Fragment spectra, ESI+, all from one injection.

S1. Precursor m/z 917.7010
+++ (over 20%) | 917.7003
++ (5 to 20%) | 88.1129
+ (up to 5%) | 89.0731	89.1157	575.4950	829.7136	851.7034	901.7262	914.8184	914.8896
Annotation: Best ion formula, uncertain: C57H98KO6+. This ion alone may not settle the call. Observed at 10.1 min.

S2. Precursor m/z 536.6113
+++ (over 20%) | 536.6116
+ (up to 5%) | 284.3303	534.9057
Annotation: Ion C37H78N+, likely [M]+ of C37H78N; structure open. Observed at 10.3 min.

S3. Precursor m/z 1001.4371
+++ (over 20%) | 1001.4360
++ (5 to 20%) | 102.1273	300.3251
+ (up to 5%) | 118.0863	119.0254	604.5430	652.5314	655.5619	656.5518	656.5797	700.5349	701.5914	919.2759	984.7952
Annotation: By mass alone: 118.0863 C5H12NO2+, 102.1273 C6H16N+. Observed at 10.4 min.

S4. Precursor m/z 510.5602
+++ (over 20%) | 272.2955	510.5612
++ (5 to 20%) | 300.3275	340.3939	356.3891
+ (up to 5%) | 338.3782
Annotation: Ion C34H72NO+, likely [M]+ of C34H72NO; structure open. Observed at 10.4 min.
Structure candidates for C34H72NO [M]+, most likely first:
- CCCCCCCCCCCCCCCCC[N+](CCO)(CCCC)CCCCCCCCCCC (in silico) (0.14)
- none of these (0.86)
Peak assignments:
- m/z 510.5612 C34H72NO+ (precursor)
- m/z 356.3891 C23H50NO+
- m/z 340.3939 C23H50N+
- m/z 338.3782 C23H48N+
- m/z 272.2955 C17H38NO+

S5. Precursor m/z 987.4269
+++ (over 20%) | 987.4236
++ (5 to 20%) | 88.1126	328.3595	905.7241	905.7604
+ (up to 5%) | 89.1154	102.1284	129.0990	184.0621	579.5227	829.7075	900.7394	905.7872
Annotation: By mass alone: 102.1284 C6H16N+, 88.1126 C5H14N+. Observed at 10.5 min.

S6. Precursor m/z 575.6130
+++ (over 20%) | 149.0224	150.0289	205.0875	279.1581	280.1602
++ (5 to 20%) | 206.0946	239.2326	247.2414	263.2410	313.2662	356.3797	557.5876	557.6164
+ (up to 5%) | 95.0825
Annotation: Best ion formula, uncertain: C40H79O+. This ion alone may not settle the call. Observed at 10.7 min.

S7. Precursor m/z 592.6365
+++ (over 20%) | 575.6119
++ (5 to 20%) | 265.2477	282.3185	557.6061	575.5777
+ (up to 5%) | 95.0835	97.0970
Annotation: Best ion formula, uncertain: C40H82NO+. A better scan would help confirm this. Observed at 10.7 min.
Peak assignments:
- m/z 575.6119 C40H79O+ loss of NH3

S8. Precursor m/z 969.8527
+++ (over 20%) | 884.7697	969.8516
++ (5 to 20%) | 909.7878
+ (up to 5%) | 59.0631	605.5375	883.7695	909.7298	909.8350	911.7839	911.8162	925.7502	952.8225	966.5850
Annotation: Best ion formula, uncertain: C61H113N2O6+. This ion alone may not settle the call. Observed at 10.7 min.
Peak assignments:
- m/z 969.8516 C61H113N2O6+ (precursor)
- m/z 911.8162 C58H107N2O5+ loss of C3H6O
- m/z 911.7839 C57H103N2O6+ loss of C4H10
- m/z 909.8350 C59H109N2O4+ loss of C2H4O2
- m/z 909.7878 C59H105O6+ loss of C2H8N2
- m/z 884.7697 C56H102NO6+ loss of C5H11N
- m/z 883.7695 C57H103O6+ loss of C4H10N2

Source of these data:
Sample origin: Mus musculus
Sample: material: dorsal root ganglia; time: 16 weeks of age; treatment: high-fat diet plus streptozotocin; strain: C57BL/6
Study: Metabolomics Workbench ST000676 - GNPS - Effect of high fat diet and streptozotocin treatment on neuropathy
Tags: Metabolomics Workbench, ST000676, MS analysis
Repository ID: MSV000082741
